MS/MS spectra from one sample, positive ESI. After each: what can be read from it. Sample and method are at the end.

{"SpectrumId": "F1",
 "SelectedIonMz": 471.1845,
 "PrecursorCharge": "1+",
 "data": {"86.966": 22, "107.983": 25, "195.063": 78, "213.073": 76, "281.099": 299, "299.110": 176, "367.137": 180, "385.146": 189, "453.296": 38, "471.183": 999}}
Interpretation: Likely CC(O)CC(=O)OC(C)CC(=O)OC(C)CC(=O)OC(C)CC(=O)OC(C)CC(=O)O (C20H32O11, [M+Na]+). Likely class: Carboxylic acids and derivatives. It comes off at 379 s.
Ranked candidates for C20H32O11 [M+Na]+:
- 0.78 CC(O)CC(=O)OC(C)CC(=O)OC(C)CC(=O)OC(C)CC(=O)OC(C)CC(=O)O
- 0.22 something else
Peak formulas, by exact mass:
- 471.183 = C20H32NaO11+ precursor
- 367.137 = C16H24NaO8+
- 299.110 = C12H20NaO7+
- 281.099 = C12H18NaO6+
- 213.073 = C8H14NaO5+
- 195.063 = C8H12NaO4+

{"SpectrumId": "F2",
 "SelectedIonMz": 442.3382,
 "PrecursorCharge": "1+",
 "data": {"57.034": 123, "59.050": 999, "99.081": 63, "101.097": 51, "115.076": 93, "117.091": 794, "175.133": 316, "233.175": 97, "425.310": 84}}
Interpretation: Likely PPG (7), CC(O)COC(C)COC(C)COC(C)COC(C)COC(C)COC(C)CO (C21H44O8, [M+NH4]+). Likely class: Organooxygen compounds. It comes off at 379 s.
Ranked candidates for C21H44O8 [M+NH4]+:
- 0.86 PPG (7), CC(O)COC(C)COC(C)COC(C)COC(C)COC(C)COC(C)CO
- 0.03 CC(O)COCC(C)OCC(C)OCC(C)OCC(C)OCC(C)OCC(C)O
- 0.11 something else
Peak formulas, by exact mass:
- 425.310 = C21H45O8+
- 233.175 = C12H25O4+
- 175.133 = C9H19O3+
- 117.091 = C6H13O2+
- 115.076 = C6H11O2+
- 101.097 = C6H13O+
- 99.081 = C6H11O+
- 59.050 = C3H7O+
- 57.034 = C3H5O+

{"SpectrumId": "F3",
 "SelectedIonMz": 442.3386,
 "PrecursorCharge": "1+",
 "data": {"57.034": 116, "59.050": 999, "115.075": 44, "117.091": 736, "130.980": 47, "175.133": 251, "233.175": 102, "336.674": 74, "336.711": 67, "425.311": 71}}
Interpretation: Likely PPG (7), CC(O)COC(C)COC(C)COC(C)COC(C)COC(C)COC(C)CO (C21H44O8, [M+NH4]+). Likely class: Organooxygen compounds. It comes off at 381 s.
Ranked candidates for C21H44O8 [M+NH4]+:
- 0.85 PPG (7), CC(O)COC(C)COC(C)COC(C)COC(C)COC(C)COC(C)CO
- 0.03 CC(O)COCC(C)OCC(C)OCC(C)OCC(C)OCC(C)OCC(C)O
- 0.12 something else
Peak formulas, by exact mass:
- 425.311 = C21H45O8+
- 233.175 = C12H25O4+
- 175.133 = C9H19O3+
- 117.091 = C6H13O2+
- 115.075 = C6H11O2+
- 59.050 = C3H7O+
- 57.034 = C3H5O+

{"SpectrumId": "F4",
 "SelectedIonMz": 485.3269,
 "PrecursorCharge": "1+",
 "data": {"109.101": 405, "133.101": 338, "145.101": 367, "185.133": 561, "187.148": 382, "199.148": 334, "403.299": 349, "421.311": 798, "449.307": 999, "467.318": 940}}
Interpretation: Ion formula C30H45O5+; adduct and structure open. It comes off at 385 s.
Ranked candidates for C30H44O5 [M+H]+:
- 0.16 Propapyriogenin A2, CC1(C)CC2C3=CC(O)C4C5(C)CCC(=O)C(C)(C)C5CCC4(C)C3(C)CCC2(C(=O)O)CC1=O
- 0.03 CC1(C(=O)O)CCC23COC4(CCC5(C)C(CCC6C(C)(C)C(=O)C=CC65C)C4(C)CC2O)C3C1
- 0.81 something else
Peak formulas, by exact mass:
- 421.311 = C29H41O2+
- 403.299 = C29H39O+
- 199.148 = C15H19+
- 187.148 = C14H19+
- 185.133 = C14H17+
- 145.101 = C11H13+
- 133.101 = C10H13+
- 109.101 = C8H13+

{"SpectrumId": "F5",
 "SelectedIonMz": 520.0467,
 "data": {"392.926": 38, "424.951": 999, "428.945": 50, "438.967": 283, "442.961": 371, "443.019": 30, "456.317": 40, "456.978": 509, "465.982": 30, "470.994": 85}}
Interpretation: Likely inorganic or metal-containing ion. It comes off at 392 s.

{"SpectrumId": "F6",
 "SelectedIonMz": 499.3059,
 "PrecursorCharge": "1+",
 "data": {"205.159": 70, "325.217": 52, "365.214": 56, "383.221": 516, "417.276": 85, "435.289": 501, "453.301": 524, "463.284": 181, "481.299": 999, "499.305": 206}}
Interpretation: Ion formula C30H43O6+; adduct and structure open. It comes off at 394 s.
Peak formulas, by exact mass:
- 499.305 = C30H43O6+ precursor
- 463.284 = C30H39O4+
- 453.301 = C29H41O4+
- 435.289 = C29H39O3+
- 383.221 = C24H31O4+
- 325.217 = C22H29O2+
- 205.159 = C14H21O+

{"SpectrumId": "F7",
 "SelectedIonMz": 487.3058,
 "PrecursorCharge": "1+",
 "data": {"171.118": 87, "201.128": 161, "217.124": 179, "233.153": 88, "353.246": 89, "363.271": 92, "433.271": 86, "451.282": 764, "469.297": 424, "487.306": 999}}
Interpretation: Best ion formula, uncertain: C29H43O6+. It comes off at 394 s.

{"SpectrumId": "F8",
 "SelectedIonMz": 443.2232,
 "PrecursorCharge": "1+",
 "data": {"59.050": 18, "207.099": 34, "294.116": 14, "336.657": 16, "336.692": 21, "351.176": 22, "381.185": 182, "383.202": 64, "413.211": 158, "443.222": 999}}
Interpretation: [M+Na]+ of C16H32N6O7; a weak lead is COCOCN(COC)c1nc(N(COC)COC)nc(N(COC)COC)n1 or something close to it. Likely class: Organonitrogen compounds. It comes off at 394 s.
Ranked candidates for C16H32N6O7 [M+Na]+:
- 0.27 COCOCN(COC)c1nc(N(COC)COC)nc(N(COC)COC)n1
- 0.12 COCN(COC)c1nc(N(COC)COC)nc(N(COC)COCCO)n1 (in silico)
- 0.61 something else
Peak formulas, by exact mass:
- 443.222 = C16H32N6NaO7+ precursor
- 413.211 = C15H30N6NaO6+
- 383.202 = C14H28N6NaO5+
- 381.185 = C14H26N6NaO5+
- 351.176 = C13H24N6NaO4+
- 59.050 = C3H7O+

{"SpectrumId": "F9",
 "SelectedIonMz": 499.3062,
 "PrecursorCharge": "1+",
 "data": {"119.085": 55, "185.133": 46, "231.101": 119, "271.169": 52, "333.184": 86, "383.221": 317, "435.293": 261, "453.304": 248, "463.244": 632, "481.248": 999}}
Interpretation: Best ion formula, uncertain: C30H43O6+. It comes off at 395 s.

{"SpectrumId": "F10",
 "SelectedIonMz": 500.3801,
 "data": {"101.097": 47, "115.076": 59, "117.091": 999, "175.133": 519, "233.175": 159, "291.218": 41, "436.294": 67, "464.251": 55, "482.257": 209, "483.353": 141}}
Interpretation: Likely PPG (8), CC(O)COC(C)COC(C)COC(C)COC(C)COC(C)COC(C)COC(C)CO (C24H50O9, [M+NH4]+). Likely class: Organooxygen compounds. It comes off at 396 s.
Ranked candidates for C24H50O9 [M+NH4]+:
- 0.75 PPG (8), CC(O)COC(C)COC(C)COC(C)COC(C)COC(C)COC(C)COC(C)CO
- 0.05 OCCCOCCCOCCCOCCCOCCCOCCCOCCCOCCCO
- 0.04 CC(O)COC(C)COC(C)COC(C)COCC(C)OCC(C)OCC(C)OCC(C)O
- 0.16 something else
Peak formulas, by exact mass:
- 483.353 = C24H51O9+
- 233.175 = C12H25O4+
- 175.133 = C9H19O3+
- 117.091 = C6H13O2+
- 115.076 = C6H11O2+
- 101.097 = C6H13O+

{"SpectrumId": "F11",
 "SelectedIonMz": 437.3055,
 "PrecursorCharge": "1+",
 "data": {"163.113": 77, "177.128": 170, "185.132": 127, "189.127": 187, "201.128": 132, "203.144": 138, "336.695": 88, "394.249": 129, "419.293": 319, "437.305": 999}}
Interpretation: Ion formula C29H41O3+; adduct and structure open. It comes off at 396 s.
Peak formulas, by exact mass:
- 437.305 = C29H41O3+ precursor
- 394.249 = C26H34O3+•
- 203.144 = C14H19O+
- 201.128 = C14H17O+
- 189.127 = C13H17O+
- 185.132 = C14H17+
- 177.128 = C12H17O+

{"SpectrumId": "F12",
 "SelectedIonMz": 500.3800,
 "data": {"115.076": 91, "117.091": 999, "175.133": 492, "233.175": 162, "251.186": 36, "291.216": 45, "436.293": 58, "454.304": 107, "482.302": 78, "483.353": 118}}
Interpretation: Likely PPG (8), CC(O)COC(C)COC(C)COC(C)COC(C)COC(C)COC(C)COC(C)CO (C24H50O9, [M+NH4]+). Likely class: Organooxygen compounds. It comes off at 397 s.
Ranked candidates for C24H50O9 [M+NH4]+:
- 0.76 PPG (8), CC(O)COC(C)COC(C)COC(C)COC(C)COC(C)COC(C)COC(C)CO
- 0.05 OCCCOCCCOCCCOCCCOCCCOCCCOCCCOCCCO
- 0.04 CC(O)COC(C)COC(C)COC(C)COCC(C)OCC(C)OCC(C)OCC(C)O
- 0.15 something else
Peak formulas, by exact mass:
- 483.353 = C24H51O9+
- 233.175 = C12H25O4+
- 175.133 = C9H19O3+
- 117.091 = C6H13O2+
- 115.076 = C6H11O2+

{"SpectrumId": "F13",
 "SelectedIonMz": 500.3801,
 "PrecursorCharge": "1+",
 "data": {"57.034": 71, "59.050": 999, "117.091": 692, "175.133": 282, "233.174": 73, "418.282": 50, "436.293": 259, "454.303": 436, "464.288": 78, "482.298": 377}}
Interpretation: Tentatively PPG (8), CC(O)COC(C)COC(C)COC(C)COC(C)COC(C)COC(C)COC(C)CO (C24H50O9, [M+NH4]+). Likely class: Organooxygen compounds. It comes off at 398 s.
Ranked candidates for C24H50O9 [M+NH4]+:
- 0.68 PPG (8), CC(O)COC(C)COC(C)COC(C)COC(C)COC(C)COC(C)COC(C)CO
- 0.06 CC(O)COC(C)COC(C)COC(C)COCC(C)OCC(C)OCC(C)OCC(C)O
- 0.26 something else
Peak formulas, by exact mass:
- 233.174 = C12H25O4+
- 175.133 = C9H19O3+
- 117.091 = C6H13O2+
- 59.050 = C3H7O+
- 57.034 = C3H5O+

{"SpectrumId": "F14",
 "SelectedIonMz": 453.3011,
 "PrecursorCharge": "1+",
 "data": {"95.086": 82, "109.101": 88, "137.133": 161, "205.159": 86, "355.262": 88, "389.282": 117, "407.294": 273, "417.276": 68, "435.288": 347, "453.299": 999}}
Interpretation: Ion formula C29H41O4+; adduct and structure open. It comes off at 398 s.
Peak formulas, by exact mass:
- 453.299 = C29H41O4+ precursor
- 355.262 = C24H35O2+
- 205.159 = C14H21O+
- 137.133 = C10H17+
- 109.101 = C8H13+
- 95.086 = C7H11+

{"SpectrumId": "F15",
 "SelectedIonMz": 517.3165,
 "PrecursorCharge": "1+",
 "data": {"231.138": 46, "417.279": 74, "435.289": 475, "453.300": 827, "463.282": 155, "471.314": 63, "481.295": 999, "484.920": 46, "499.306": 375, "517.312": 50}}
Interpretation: C30H45O7+; most likely C30H44O7 as [M+H]+. No structure assigned. It comes off at 399 s.
Peak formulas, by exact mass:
- 517.312 = C30H45O7+ precursor
- 499.306 = C30H43O6+
- 481.295 = C30H41O5+
- 453.300 = C29H41O4+
- 435.289 = C29H39O3+
- 417.279 = C29H37O2+
- 231.138 = C15H19O2+

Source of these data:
Sample origin: Theobroma cacao
MS platform: Orbitrap Fusion
Setting: botanical garden, adult live plants
Material: leaf
Project: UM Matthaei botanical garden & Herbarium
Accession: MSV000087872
